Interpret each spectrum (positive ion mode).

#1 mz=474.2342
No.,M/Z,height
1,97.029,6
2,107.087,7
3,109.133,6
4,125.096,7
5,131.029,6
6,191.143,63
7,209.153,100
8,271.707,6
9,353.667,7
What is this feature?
Likely formula C22H32O10 ([M+NH4]+, ion C22H36NO10+). Class: Fatty Acyls. This scan alone may not settle the call. Elutes at 5.3 min.
Peak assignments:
- 97.029 C5H5O2+
- 107.087 C8H11+
- 125.096 C8H13O+
- 191.143 C13H19O+
- 209.153 C13H21O2+
Possible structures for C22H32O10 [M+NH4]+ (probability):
- CC1=CC(=O)CC(C)(C)C1C=CC(C)OC1OC(COC(=O)CC(=O)O)C(O)C(O)C1O (in silico) 0.14
- something else 0.86

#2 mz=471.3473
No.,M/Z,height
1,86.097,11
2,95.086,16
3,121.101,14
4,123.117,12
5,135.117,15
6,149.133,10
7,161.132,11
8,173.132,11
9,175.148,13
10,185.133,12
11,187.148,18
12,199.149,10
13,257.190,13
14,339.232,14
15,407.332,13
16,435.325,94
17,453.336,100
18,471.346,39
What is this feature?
Precursor loses H2O to 453.336, 2 H2O to 435.325, CH2O2 + H2O to 407.332. Small ions: 173.132 C13H17+, 161.132 C12H17+, 149.133 C11H17+, 135.117 C10H15+, 123.117 C9H15+, 121.101 C9H13+, 95.086 C7H11+, 86.097 C5H12N+. Elutes at 5.1 min.

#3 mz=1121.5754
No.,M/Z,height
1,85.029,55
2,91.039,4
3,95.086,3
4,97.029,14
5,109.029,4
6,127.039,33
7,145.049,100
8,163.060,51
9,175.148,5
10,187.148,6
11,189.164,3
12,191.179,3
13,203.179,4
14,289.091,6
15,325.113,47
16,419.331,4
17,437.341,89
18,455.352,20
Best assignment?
Tentatively CC1(C)CCC2(C(=O)O)CCC3(C)C(=CCC4C5(C)CCC(OC6OC(CO)C(O)C(OC7OC(CO)C(O)C(OC8OC(CO)C(O)C(O)C8O)C7O)C6OC6OC(CO)C(O)C(O)C6O)C(C)(CO)C5CCC43C)C2C1 or a related isomer (C54H88O24, [M+H]+). Class: Prenol lipids. Elutes at 5.3 min.
Peak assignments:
- 85.029 C4H5O2+
- 91.039 C3H7O3+
- 97.029 C5H5O2+
- 109.029 C6H5O2+
- 145.049 C6H9O4+
- 163.060 C6H11O5+
- 175.148 C13H19+
- 187.148 C14H19+
- 203.179 C15H23+
- 289.091 C12H17O8+
- 325.113 C12H21O10+
- 437.341 C30H45O2+
- 455.352 C30H47O3+

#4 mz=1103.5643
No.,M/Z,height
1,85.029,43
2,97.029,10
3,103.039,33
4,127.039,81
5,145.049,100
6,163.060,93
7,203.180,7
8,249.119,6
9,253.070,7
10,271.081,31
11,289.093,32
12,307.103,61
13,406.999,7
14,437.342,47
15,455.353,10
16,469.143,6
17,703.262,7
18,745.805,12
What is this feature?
Likely formula C54H86O23 ([M+H]+, ion C54H87O23+). Class: Prenol lipids. Elutes at 5.3 min.
Peak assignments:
- 85.029 C4H5O2+
- 97.029 C5H5O2+
- 103.039 C4H7O3+
- 145.049 C6H9O4+
- 163.060 C6H11O5+
- 203.180 C15H23+
- 253.070 C12H13O6+
- 271.081 C12H15O7+
- 289.093 C12H17O8+
- 307.103 C12H19O9+
- 437.342 C30H45O2+
- 455.353 C30H47O3+

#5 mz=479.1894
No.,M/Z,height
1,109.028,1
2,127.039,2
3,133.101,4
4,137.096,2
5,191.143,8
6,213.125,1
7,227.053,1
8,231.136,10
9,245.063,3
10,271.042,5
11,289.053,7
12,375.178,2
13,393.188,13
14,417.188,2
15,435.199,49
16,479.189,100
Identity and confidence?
Tentative composition C22H32NaO10+. Elutes at 5.2 min.
Peak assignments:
- 133.101 C10H13+
- 137.096 C9H13O+
- 191.143 C13H19O+
- 231.136 C13H20NaO2+
- 245.063 C8H14NaO7+
- 271.042 C9H12NaO8+
- 289.053 C9H14NaO9+
- 393.188 C19H30NaO7+ (loss of C3H2O3)
- 417.188 C21H30NaO7+ (loss of CH2O3)
- 435.199 C21H32NaO8+ (loss of CO2)
- 479.189 precursor

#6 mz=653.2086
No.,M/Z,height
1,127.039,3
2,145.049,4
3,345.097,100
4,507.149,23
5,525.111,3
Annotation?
Likely formula C30H36O16 ([M+H]+, ion C30H37O16+). Class: Flavonoids. Elutes at 5.3 min.
Peak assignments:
- 345.097 C18H17O7+
- 507.149 C24H27O12+
Possible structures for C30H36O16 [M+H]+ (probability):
- Hidrosmin, COc1ccc(-c2cc(=O)c3c(OCCO)cc(OC4OC(COC5OC(C)C(O)C(O)C5O)C(O)C(O)C4O)cc3o2)cc1O 0.14
- COc1ccc(-c2cc(=O)c3c(O)cc(OC4OC(COC5OC(C)C(O)C(O)C5O)C(O)C(O)C4O)cc3o2)cc1OCCO 0.06
- something else 0.80

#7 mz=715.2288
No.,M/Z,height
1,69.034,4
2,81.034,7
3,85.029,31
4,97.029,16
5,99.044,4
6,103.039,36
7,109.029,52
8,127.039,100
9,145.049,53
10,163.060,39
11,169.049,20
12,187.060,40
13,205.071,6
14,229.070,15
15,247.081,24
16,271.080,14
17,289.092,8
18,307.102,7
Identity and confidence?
Tentative formulas, best first: C28H43O21+ (98% of fragment height). If right, neutral C28H42O21, [M+H]+. If C28H43O21+: fragment formulas: 307.102 C12H19O9+, 289.092 C12H17O8+, 271.080 C12H15O7+, 247.081 C10H15O7+, 229.070 C10H13O6+, 205.071 C8H13O6+, 187.060 C8H11O5+, 169.049 C8H9O4+, 163.060 C6H11O5+, 145.049 C6H9O4+, 109.029 C6H5O2+, 103.039 C4H7O3+, 99.044 C5H7O2+, 97.029 C5H5O2+, 85.029 C4H5O2+, 81.034 C5H5O+. Elutes at 6.0 min.

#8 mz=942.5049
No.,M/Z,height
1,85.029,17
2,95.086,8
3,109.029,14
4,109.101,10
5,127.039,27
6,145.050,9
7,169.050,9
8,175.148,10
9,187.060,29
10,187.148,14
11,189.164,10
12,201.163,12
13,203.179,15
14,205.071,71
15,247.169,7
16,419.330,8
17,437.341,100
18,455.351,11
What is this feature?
Likely formula C47H72O18 ([M+NH4]+, ion C47H76NO18+). Elutes at 5.7 min.
Peak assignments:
- 85.029 C4H5O2+
- 95.086 C7H11+
- 109.029 C6H5O2+
- 109.101 C8H13+
- 145.050 C6H9O4+
- 169.050 C8H9O4+
- 175.148 C13H19+
- 187.060 C8H11O5+
- 187.148 C14H19+
- 189.164 C14H21+
- 201.163 C15H21+
- 203.179 C15H23+
- 205.071 C8H13O6+
- 247.169 C16H23O2+
- 419.330 C30H43O+
- 437.341 C30H45O2+
- 455.351 C30H47O3+
Possible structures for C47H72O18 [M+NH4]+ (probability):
- CC1(C)CCC2(C(=O)OC3OC(CO)C(O)C(O)C3O)CCC3(C)C(=CC=C4C5(C)CCC(OC6OC(C(=O)O)C(O)C(OC7OCC(O)C(O)C7O)C6O)C(C)(C)C5CCC43C)C2C1 0.11
- CC(=O)OC1C(OC(=O)C23CCC(C)(C)CC2C2=CCC4C5(C)CCC(OC6OC(COC(=O)CC(=O)O)C(O)C(O)C6O)C(C)(CO)C5CCC4(C)C2(C)CC3)OC(CO)C(O)C1O (in silico) 0.05
- COC(=O)C1OC(OC2CCC3(C)C(CCC4(C)C3CC=C3C5CC(C)(C)CCC5C(=O)CC34C)C2(C)C=O)C(OC2OC(CO)C(O)C(O)C2O)C(OC2OCC(O)C(O)C2O)C1O 0.03
- something else 0.81

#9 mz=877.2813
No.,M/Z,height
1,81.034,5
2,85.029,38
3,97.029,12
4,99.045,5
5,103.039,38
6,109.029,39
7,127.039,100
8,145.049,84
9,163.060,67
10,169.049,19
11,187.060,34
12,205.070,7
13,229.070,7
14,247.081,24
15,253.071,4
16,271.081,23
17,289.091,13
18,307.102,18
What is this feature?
Tentative composition C34H53O26+. Elutes at 6.0 min.
Peak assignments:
- 81.034 C5H5O+
- 85.029 C4H5O2+
- 97.029 C5H5O2+
- 99.045 C5H7O2+
- 103.039 C4H7O3+
- 109.029 C6H5O2+
- 145.049 C6H9O4+
- 163.060 C6H11O5+
- 169.049 C8H9O4+
- 187.060 C8H11O5+
- 205.070 C8H13O6+
- 229.070 C10H13O6+
- 247.081 C10H15O7+
- 271.081 C12H15O7+
- 289.091 C12H17O8+
- 307.102 C12H19O9+

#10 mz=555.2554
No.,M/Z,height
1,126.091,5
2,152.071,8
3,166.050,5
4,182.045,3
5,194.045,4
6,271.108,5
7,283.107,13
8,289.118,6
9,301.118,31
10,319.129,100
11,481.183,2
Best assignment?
Likely formula C26H38N2O11 ([M+H]+, ion C26H39N2O11+). Elutes at 5.3 min.
Peak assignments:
- 126.091 C7H12NO+
- 152.071 C8H10NO2+
- 166.050 C8H8NO3+
- 271.108 C15H15N2O3+
- 283.107 C16H15N2O3+
- 289.118 C15H17N2O4+
- 301.118 C16H17N2O4+
- 319.129 C16H19N2O5+

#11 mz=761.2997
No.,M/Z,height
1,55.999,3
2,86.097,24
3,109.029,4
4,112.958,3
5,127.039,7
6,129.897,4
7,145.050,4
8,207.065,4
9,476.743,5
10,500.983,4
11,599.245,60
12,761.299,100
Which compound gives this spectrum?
Precursor loses C6H10O5 to 599.245. Small ions: 109.029 C6H5O2+, 86.097 C5H12N+. Possible markers: 86.097 (leucine or isoleucine immonium). Elutes at 5.0 min.

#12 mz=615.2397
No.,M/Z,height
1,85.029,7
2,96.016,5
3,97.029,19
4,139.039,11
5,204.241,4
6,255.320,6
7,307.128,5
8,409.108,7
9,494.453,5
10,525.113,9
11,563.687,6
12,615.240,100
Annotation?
Small ions: 97.029 C5H5O2+, 85.029 C4H5O2+. Tentative formulas, best first: C27H39N2O14+ (51% of fragment height). Elutes at 5.5 min.

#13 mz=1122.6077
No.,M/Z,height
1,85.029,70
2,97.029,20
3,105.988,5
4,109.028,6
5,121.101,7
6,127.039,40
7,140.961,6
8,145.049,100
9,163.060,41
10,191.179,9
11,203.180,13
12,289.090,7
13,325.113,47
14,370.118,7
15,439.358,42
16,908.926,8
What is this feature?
Likely formula C54H88O23 ([M+NH4]+, ion C54H92NO23+). Class: Prenol lipids. Elutes at 5.7 min.
Peak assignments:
- 85.029 C4H5O2+
- 97.029 C5H5O2+
- 109.028 C6H5O2+
- 121.101 C9H13+
- 145.049 C6H9O4+
- 163.060 C6H11O5+
- 191.179 C14H23+
- 203.180 C15H23+
- 325.113 C12H21O10+
- 439.358 C30H47O2+
Possible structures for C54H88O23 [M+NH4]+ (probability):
- Calenduloside D, CC1(C)CCC2(C(=O)OC3OC(CO)C(O)C(O)C3O)CCC3(C)C(=CCC4C5(C)CCC(OC6OC(CO)C(O)C(OC7OC(CO)C(O)C(O)C7O)C6OC6OC(CO)C(O)C(O)C6O)C(C)(C)C5CCC43C)C2C1 0.18
- CC1(C)CCC2(C(=O)O)CCC3(C)C(=CCC4C5(C)CCC(OC6OC(CO)C(O)C(OC7OC(CO)C(O)C(OC8OC(CO)C(O)C(O)C8O)C7O)C6OC6OC(CO)C(O)C(O)C6O)C(C)(C)C5CCC43C)C2C1 (in silico) 0.05
- CC1(C)CCC2(C(=O)OC3OC(CO)C(O)C(O)C3OC3OC(CO)C(O)C(O)C3O)CCC3(C)C(=CCC4C5(C)CCC(OC6OC(CO)C(O)C(O)C6OC6OC(CO)C(O)C(O)C6O)C(C)(C)C5CCC43C)C2C1 0.04
- something else 0.73

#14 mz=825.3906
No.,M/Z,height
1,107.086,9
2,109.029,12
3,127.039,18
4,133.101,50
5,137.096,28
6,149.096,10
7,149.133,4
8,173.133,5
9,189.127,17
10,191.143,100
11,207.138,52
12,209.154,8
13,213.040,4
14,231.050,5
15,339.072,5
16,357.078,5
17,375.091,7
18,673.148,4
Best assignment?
Small ions: 173.133 C13H17+, 149.096 C10H13O+, 133.101 C10H13+, 109.029 C6H5O2+, 107.086 C8H11+. Elutes at 5.7 min.

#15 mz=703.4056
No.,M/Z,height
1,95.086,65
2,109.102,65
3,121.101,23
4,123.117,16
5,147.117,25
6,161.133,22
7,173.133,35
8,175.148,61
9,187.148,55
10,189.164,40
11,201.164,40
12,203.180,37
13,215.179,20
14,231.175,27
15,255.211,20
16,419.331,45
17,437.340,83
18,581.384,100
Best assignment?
Tentative composition C39H59O11+. Elutes at 5.7 min.
Peak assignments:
- 95.086 C7H11+
- 109.102 C8H13+
- 121.101 C9H13+
- 123.117 C9H15+
- 147.117 C11H15+
- 161.133 C12H17+
- 173.133 C13H17+
- 175.148 C13H19+
- 187.148 C14H19+
- 189.164 C14H21+
- 201.164 C15H21+
- 203.180 C15H23+
- 215.179 C16H23+
- 231.175 C16H23O+
- 255.211 C19H27+
- 419.331 C30H43O+
- 437.340 C30H45O2+
- 581.384 C36H53O6+

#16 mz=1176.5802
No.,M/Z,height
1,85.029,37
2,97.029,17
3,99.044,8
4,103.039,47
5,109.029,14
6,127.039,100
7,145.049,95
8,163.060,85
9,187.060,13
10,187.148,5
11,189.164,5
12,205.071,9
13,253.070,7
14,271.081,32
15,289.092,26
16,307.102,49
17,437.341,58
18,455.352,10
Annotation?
Likely formula C56H86O25 ([M+NH4]+, ion C56H90NO25+). Elutes at 5.9 min.
Peak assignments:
- 85.029 C4H5O2+
- 97.029 C5H5O2+
- 99.044 C5H7O2+
- 103.039 C4H7O3+
- 109.029 C6H5O2+
- 145.049 C6H9O4+
- 163.060 C6H11O5+
- 187.060 C8H11O5+
- 187.148 C14H19+
- 189.164 C14H21+
- 205.071 C8H13O6+
- 253.070 C12H13O6+
- 271.081 C12H15O7+
- 289.092 C12H17O8+
- 307.102 C12H19O9+
- 437.341 C30H45O2+
- 455.352 C30H47O3+

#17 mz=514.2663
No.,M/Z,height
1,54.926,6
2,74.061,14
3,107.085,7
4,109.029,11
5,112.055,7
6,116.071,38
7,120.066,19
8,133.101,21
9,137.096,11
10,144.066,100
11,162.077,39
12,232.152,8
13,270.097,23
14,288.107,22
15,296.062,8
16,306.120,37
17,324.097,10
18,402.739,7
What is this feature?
Tentative composition C25H40NO10+. This scan alone may not settle the call. Elutes at 5.0 min.
Peak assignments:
- 107.085 C8H11+
- 109.029 C6H5O2+
- 133.101 C10H13+
- 137.096 C9H13O+
- 162.077 C6H12NO4+
- 270.097 C12H16NO6+
- 288.107 C12H18NO7+
- 296.062 C9H14NO10+
- 306.120 C12H20NO8+

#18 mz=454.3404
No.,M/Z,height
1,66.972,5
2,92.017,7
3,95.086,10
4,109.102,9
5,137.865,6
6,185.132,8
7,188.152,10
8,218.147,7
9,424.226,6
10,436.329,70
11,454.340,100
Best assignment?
Composition C30H45O3+; not identified further. The selected precursor is its M+1 isotope peak. Elutes at 5.6 min.

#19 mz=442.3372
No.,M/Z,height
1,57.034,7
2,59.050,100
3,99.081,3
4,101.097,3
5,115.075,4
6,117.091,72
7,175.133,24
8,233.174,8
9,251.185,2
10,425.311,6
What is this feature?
[M+NH4]+ of C21H44O8, probably PPG (7), CC(O)COC(C)COC(C)COC(C)COC(C)COC(C)COC(C)CO. Class: Organooxygen compounds. Elutes at 6.2 min.
Peak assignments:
- 57.034 C3H5O+
- 59.050 C3H7O+
- 117.091 C6H13O2+
- 175.133 C9H19O3+
- 233.174 C12H25O4+
- 425.311 C21H45O8+ (loss of NH3)
Possible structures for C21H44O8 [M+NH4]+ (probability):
- PPG (7), CC(O)COC(C)COC(C)COC(C)COC(C)COC(C)COC(C)CO 0.86
- CC(O)COCC(C)OCC(C)OCC(C)OCC(C)OCC(C)OCC(C)O 0.03
- something else 0.11

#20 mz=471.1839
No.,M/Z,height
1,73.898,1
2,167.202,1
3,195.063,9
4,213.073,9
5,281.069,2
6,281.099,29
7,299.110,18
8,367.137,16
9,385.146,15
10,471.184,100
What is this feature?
[M+Na]+ of C20H32O11, probably CC(O)CC(=O)OC(C)CC(=O)OC(C)CC(=O)OC(C)CC(=O)OC(C)CC(=O)O. Class: Carboxylic acids and derivatives. Elutes at 6.3 min.
Peak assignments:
- 195.063 C8H12NaO4+
- 213.073 C8H14NaO5+
- 281.099 C12H18NaO6+
- 299.110 C12H20NaO7+
- 367.137 C16H24NaO8+
- 385.146 C16H26NaO9+ (loss of C4H6O2)
- 471.184 precursor
Possible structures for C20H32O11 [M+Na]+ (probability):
- CC(O)CC(=O)OC(C)CC(=O)OC(C)CC(=O)OC(C)CC(=O)OC(C)CC(=O)O 0.78
- something else 0.22

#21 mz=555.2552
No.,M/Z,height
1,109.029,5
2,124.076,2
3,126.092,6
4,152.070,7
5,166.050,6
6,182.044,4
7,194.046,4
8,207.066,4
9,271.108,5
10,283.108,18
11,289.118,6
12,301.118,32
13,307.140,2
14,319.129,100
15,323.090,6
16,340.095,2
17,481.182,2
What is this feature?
Likely formula C26H38N2O11 ([M+H]+, ion C26H39N2O11+). Elutes at 5.0 min.
Peak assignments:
- 109.029 C6H5O2+
- 126.092 C7H12NO+
- 152.070 C8H10NO2+
- 166.050 C8H8NO3+
- 182.044 C8H8NO4+
- 271.108 C15H15N2O3+
- 283.108 C16H15N2O3+
- 289.118 C15H17N2O4+
- 301.118 C16H17N2O4+
- 319.129 C16H19N2O5+

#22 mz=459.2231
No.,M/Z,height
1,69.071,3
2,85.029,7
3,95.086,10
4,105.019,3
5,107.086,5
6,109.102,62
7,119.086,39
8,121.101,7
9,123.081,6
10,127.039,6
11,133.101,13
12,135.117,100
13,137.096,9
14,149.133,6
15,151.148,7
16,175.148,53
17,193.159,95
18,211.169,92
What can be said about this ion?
Tentatively CC1=CC(=O)CC(C)(C)C1CCC(C)OC1OC(COC(=O)CC(=O)O)C(O)C(O)C1O or a related isomer (C22H34O10, [M+H]+). Class: Fatty Acyls. Elutes at 5.1 min.
Peak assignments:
- 85.029 C4H5O2+
- 95.086 C7H11+
- 107.086 C8H11+
- 109.102 C8H13+
- 119.086 C9H11+
- 121.101 C9H13+
- 123.081 C8H11O+
- 133.101 C10H13+
- 135.117 C10H15+
- 137.096 C9H13O+
- 149.133 C11H17+
- 151.148 C11H19+
- 175.148 C13H19+
- 193.159 C13H21O+
- 211.169 C13H23O2+
Possible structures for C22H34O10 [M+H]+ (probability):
- CC1=CC(=O)CC(C)(C)C1CCC(C)OC1OC(COC(=O)CC(=O)O)C(O)C(O)C1O 0.70
- something else 0.30

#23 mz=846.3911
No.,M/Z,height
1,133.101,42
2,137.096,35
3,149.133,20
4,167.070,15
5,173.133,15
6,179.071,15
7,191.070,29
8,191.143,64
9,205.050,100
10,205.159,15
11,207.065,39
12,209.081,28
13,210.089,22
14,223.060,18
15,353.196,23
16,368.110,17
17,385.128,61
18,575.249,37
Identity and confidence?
Small ions: 173.133 C13H17+, 149.133 C11H17+, 133.101 C10H13+. Elutes at 5.0 min.

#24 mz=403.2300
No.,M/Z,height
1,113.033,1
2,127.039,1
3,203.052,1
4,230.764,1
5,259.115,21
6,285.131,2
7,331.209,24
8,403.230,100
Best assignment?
Tentative composition C18H36NaO8+. Elutes at 5.9 min.
Peak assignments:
- 259.115 C10H20NaO6+
- 285.131 C12H22NaO6+
- 331.209 C15H32NaO6+ (loss of C3H4O2)
- 403.230 precursor
Possible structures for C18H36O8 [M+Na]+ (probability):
- CCCCOCCOCCOCCOCCOCCOCCC(=O)OC 0.10
- something else 0.90

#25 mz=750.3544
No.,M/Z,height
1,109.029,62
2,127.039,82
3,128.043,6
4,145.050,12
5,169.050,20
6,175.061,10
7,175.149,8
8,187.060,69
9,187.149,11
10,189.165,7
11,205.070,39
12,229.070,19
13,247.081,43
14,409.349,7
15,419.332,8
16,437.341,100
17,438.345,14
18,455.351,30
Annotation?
Small ions: 109.029 C6H5O2+. Elutes at 6.1 min.

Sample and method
Sample origin: Ananas comosus
MS platform: Orbitrap Fusion
Study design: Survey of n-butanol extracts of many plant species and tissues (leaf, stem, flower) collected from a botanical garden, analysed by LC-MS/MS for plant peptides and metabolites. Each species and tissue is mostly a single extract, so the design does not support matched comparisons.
Setting: botanical garden, adult live plants
Material: leaf
Data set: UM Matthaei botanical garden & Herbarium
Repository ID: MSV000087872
